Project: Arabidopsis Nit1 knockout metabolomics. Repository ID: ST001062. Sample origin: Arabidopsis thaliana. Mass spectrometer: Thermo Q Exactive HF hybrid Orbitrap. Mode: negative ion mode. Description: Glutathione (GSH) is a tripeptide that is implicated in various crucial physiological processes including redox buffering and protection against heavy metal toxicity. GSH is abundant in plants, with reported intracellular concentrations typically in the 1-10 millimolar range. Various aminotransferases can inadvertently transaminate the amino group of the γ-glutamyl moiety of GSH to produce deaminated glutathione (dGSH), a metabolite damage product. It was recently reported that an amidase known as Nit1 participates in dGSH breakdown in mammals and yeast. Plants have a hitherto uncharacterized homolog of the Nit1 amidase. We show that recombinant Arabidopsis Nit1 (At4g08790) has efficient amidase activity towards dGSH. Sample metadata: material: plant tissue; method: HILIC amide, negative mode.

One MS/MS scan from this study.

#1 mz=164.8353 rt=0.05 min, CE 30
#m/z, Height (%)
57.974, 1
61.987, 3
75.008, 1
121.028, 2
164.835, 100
Likely inorganic or metal-containing ion. A better scan would help confirm this.
